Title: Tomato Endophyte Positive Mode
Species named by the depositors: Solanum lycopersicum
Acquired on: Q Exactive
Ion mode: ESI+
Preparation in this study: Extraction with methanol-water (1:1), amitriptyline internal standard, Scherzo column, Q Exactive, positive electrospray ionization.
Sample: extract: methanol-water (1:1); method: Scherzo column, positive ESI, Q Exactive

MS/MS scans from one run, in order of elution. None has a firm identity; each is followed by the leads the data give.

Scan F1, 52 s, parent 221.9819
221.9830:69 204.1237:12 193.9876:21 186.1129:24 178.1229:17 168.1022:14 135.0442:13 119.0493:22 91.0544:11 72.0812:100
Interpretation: Neutral losses: CO to 193.9876.

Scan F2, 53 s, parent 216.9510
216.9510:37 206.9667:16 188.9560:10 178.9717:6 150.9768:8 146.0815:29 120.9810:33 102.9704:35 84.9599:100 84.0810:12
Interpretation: Reads as inorganic or metal-containing ion. Confidence 0.80.

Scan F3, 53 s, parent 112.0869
112.0871:24[C5H10N3+ (precursor)] 107.0010:43 102.0221:19 95.0605:100[C5H7N2+ loss of NH3] 88.9904:7 83.0606:7[C4H7N2+ loss of CH3N]
Interpretation: Tentatively Histamine, NCCc1c[nH]cn1 (C5H9N3, [M+H]+). Confidence 0.67.
Structure candidates for C5H9N3 [M+H]+, most likely first: 0.67 Histamine, NCCc1c[nH]cn1; 0.33 none of these

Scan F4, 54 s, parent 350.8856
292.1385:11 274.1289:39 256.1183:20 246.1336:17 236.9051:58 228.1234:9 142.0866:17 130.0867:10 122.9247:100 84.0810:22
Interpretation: Reads as inorganic or metal-containing ion. A better scan would help confirm this. Confidence 0.78.

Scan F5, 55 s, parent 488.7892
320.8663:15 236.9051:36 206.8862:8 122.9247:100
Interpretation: Reads as inorganic or metal-containing ion. Confidence 0.80.

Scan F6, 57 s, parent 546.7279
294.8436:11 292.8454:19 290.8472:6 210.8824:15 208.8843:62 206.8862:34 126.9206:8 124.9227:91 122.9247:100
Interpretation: Reads as inorganic or metal-containing ion. Confidence 0.80.

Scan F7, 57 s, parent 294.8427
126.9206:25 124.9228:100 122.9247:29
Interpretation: Reads as inorganic or metal-containing ion. Confidence 0.80.

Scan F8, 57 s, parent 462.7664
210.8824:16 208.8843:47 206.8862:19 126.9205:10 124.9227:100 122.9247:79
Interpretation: Reads as inorganic or metal-containing ion. Confidence 0.80.

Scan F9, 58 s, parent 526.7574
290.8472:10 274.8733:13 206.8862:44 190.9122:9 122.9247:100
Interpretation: Reads as inorganic or metal-containing ion. Confidence 0.80.

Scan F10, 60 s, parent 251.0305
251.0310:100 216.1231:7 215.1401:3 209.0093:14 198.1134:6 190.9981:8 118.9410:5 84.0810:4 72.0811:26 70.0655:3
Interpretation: Candidate ion formulas, none certain: C11H11N2OS2+, score 0.67. If right, neutral C11H10N2OS2, [M+H]+. Under C11H11N2OS2+: main product ions: 209.0093 C10H9OS2+, 190.9981 C10H7S2+.

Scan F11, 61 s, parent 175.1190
175.1193:50[C6H15N4O2+ (precursor)] 158.0927:16[C6H12N3O2+ loss of NH3] 130.0977:21[C5H12N3O+ loss of CH3NO] 130.0867:6 116.0708:50[C5H10NO2+ loss of CH5N3] 112.0870:7[C5H10N3+ loss of CH5NO2] 84.0810:10[C5H10N+ loss of CH5N3O2] 72.0811:5[C4H10N+] 70.0655:100[C4H8N+]
Interpretation: [M+H]+ of C6H14N4O2, probably Arginine, NC(N)=NCCCC(N)C(=O)O. Confidence 0.84.
Structure candidates for C6H14N4O2 [M+H]+, most likely first: 0.84 Arginine, NC(N)=NCCCC(N)C(=O)O; 0.16 none of these

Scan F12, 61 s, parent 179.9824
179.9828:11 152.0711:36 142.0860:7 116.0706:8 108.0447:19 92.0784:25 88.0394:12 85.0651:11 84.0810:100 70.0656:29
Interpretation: No annotation.

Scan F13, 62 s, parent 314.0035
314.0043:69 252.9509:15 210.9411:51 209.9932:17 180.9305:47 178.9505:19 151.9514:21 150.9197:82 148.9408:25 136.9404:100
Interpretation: Reads as inorganic or metal-containing ion. Confidence 0.80.

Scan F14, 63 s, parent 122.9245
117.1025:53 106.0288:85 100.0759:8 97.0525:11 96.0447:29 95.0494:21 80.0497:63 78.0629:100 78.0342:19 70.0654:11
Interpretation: Not annotated.

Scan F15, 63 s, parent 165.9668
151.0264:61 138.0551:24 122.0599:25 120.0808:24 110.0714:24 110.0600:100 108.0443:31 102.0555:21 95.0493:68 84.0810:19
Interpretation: Unknown.

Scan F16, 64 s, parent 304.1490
286.1396:40[C12H20N3O5+ loss of H2O] 220.0374:5 189.1348:10 185.0923:100[C8H13N2O3+] 157.0975:5[C7H13N2O2+] 142.0866:5[C7H12NO2+] 141.1024:9[C7H13N2O+] 114.0551:37[C5H8NO2+] 86.0602:8[C4H8NO+] 70.0655:12[C4H8N+]
Interpretation: [M+H]+ of C12H21N3O6, probably Nicotianamine, NC(CCNC(CCN1CCC1C(=O)O)C(=O)O)C(=O)O. Confidence 0.74.
Structure candidates for C12H21N3O6 [M+H]+, most likely first: 0.74 Nicotianamine, NC(CCNC(CCN1CCC1C(=O)O)C(=O)O)C(=O)O; 0.26 none of these

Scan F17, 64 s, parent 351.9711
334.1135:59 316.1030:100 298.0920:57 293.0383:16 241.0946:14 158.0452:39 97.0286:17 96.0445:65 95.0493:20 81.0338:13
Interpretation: By mass alone: 97.0286 C5H5O2+, 96.0445 C5H6NO+, 95.0493 C6H7O+, 81.0338 C5H5O+.

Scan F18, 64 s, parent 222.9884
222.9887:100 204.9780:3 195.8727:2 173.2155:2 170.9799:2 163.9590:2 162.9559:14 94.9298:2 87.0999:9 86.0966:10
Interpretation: Neutral losses: H2O to 204.9780.

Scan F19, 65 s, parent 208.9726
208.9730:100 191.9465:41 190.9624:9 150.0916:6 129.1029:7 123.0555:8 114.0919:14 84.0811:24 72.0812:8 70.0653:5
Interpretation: Reads as inorganic or metal-containing ion. A better scan would help confirm this. Confidence 0.78.

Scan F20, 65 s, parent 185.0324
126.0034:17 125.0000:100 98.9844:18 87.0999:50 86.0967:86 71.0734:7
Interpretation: Tentative composition C5H10KN2O3+. Another ion of the same compound would help confirm this.

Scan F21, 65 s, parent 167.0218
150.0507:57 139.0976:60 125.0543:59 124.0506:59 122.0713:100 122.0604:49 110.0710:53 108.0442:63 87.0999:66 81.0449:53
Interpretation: Tentative composition C5H8KN2O2+. Another ion of the same compound would help confirm this.

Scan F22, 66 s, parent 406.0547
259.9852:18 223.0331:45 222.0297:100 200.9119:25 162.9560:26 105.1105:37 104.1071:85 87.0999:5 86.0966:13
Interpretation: By mass alone: 104.1071 C5H14NO+, 86.0966 C5H12N+. Often a marker: 104.1071 (choline); isomers are possible.

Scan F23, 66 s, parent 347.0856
347.0859:100[C11H20KN2O8+ (precursor)] 330.0590:13[C11H17KNO8+ loss of NH3] 329.0749:30[C11H18KN2O7+ loss of H2O] 312.0476:7[C11H15KNO7+ loss of H2O + NH3] 311.0648:7[C11H16KN2O6+ loss of 2 H2O] 227.0428:5[C7H12KN2O4+] 206.0559:5 172.1080:4 167.0221:15[C5H8KN2O2+] 84.0810:7[C5H10N+]
Interpretation: [M+K]+ of C11H20N2O8; a weak lead is NC(=O)CCC(NCC(=O)C(O)C(O)C(O)CO)C(=O)O or something close to it. Another ion of the same compound would help confirm this. Confidence 0.51.

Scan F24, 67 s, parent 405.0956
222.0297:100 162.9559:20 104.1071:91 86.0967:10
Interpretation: By mass alone: 104.1071 C5H14NO+, 86.0967 C5H12N+. Often a marker: 104.1071 (choline); isomers are possible.

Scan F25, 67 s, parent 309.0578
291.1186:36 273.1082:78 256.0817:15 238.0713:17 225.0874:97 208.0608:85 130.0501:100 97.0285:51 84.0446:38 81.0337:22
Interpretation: By mass alone: 130.0501 C5H8NO3+, 97.0285 C5H5O2+, 84.0446 C4H6NO+, 81.0337 C5H5O+. Often a marker: 84.0446 (glutamate or glutamine fragment); isomers are possible. Candidate ion formulas, none certain: C10H17N2O5S2+, score 0.17.

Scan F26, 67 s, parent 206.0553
206.0556:33[C5H14NNaO4P+ (precursor)] 188.0923:4 146.9820:100[C2H5NaO4P+ loss of C3H9N] 86.0966:32[C5H12N+] 73.0845:6 72.0812:17[C4H10N+]
Interpretation: [M+Na]+ of C5H14NO4P, probably Phosphocholine, C[N+](C)(C)CCOP(=O)([O-])O. Class: Organic phosphoric acids and derivatives. Confidence 0.87.
Structure candidates for C5H14NO4P [M+Na]+, most likely first: 0.87 Phosphocholine, C[N+](C)(C)CCOP(=O)([O-])O; 0.13 none of these

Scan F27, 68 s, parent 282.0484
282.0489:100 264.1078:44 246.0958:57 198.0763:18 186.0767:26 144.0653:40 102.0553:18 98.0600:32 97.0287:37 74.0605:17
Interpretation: By mass alone: 144.0653 C6H10NO3+, 102.0553 C4H8NO2+, 98.0600 C5H8NO+, 97.0287 C5H5O2+, 74.0605 C3H8NO+.

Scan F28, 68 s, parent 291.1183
291.1186:29[C11H19N2O7+ (precursor)] 273.1082:38[C11H17N2O6+ loss of H2O] 225.0875:98[C10H13N2O4+ loss of CH6O3] 208.0609:100[C10H10NO4+ loss of CH9NO3] 162.0553:18[C9H8NO2+] 134.0602:16[C8H8NO+] 130.0501:83[C5H8NO3+] 97.0286:40[C5H5O2+] 84.0446:35[C4H6NO+] 81.0337:29[C5H5O+]
Interpretation: C11H19N2O7+; most likely C11H18N2O7 as [M+H]+. No structure assigned. Confidence 0.75.
Structure candidates, most likely first: 0.25 Chrysopine, NC(=O)CCC1NCC2(OCC(O)C(O)C2O)OC1=O as [M+H]+; 0.21 NC(=O)CCC(NCC(=O)C(O)C(O)C(O)CO)C(=O)O as [M+H-H2O]+; 0.54 none of these

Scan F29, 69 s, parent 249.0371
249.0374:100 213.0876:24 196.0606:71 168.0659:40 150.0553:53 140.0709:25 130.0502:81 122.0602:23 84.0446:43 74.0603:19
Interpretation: Tentative composition C10H10NaO6+. Another ion of the same compound would help confirm this. Some main peaks are unassigned, so the spectrum may be mixed.

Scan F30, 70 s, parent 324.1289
306.1181:100[C12H20NO8+ loss of H2O] 288.1078:77[C12H18NO7+ loss of 2 H2O] 240.0870:99[C11H14NO5+ loss of CH8O4] 222.0765:30[C11H12NO4+] 162.0764:33[C6H12NO4+] 161.9955:30 144.0658:59[C6H10NO3+] 128.0708:31[C6H10NO2+] 97.0286:59[C5H5O2+] 84.0446:32[C4H6NO+]
Interpretation: C12H22NO9+; most likely C12H21NO9 as [M+H]+. No structure assigned. Confidence 0.77.

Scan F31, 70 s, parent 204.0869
204.0869:70[C8H14NO5+ (precursor)] 186.0763:30[C8H12NO4+ loss of H2O] 168.0658:37[C8H10NO3+ loss of 2 H2O] 144.0658:30[C6H10NO3+ loss of C2H4O2] 138.0552:100[C7H8NO2+ loss of CH6O3] 126.0551:92[C6H8NO2+ loss of C2H6O3] 114.0552:59[C5H8NO2+ loss of C3H6O3] 97.0286:46[C5H5O2+] 96.0445:67[C5H6NO+] 84.0446:59[C4H6NO+]
Interpretation: Likely N-acetylglucosamine, CC(=O)NC1C(O)OC(CO)C(O)C1O or a close isomer (C8H15NO6, [M+H-H2O]+). Confidence 0.73.
Structure candidates, most likely first: 0.37 N-acetylglucosamine, CC(=O)NC1C(O)OC(CO)C(O)C1O as [M+H-H2O]+; 0.08 N-Acetyl-D-Mannosamine, CC(=O)NC(C=O)C(O)C(O)C(O)CO as [M+H-H2O]+; 0.05 CC1=NC2C(O1)OC(CO)C(O)C2O as [M+H]+; 0.03 CC(=O)NC1C(O)C(O)OC(CO)C1O as [M+H-H2O]+; 0.47 none of these

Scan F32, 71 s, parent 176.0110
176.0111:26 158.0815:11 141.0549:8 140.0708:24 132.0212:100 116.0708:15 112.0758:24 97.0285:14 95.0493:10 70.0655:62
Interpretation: Tentative composition C7H7KNO2+. Another ion of the same compound would help confirm this.

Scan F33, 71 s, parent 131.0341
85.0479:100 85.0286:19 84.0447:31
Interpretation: C5H7O4+; most likely C5H6O4 as [M+H]+. No structure assigned. Some main peaks are unassigned, so the spectrum may be mixed.

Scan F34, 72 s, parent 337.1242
301.1394:35 283.1289:26 253.1185:100 154.0502:23[C7H8NO3+] 150.0916:56[C9H12NO+] 144.0657:23[C6H10NO3+] 123.0554:42[C6H7N2O+] 97.0286:29[C5H5O2+] 84.0446:20[C4H6NO+] 72.0812:44[C4H10N+]
Interpretation: Tentative composition C12H21N2O9+. Confidence 0.57.
Structure candidates for C12H20N2O9 [M+H]+, most likely first: 0.32 3-Hydroxymugineic acid, O=C(O)C(O)CCNC(C(=O)O)C(O)CN1CC(O)C1C(=O)O; 0.68 none of these
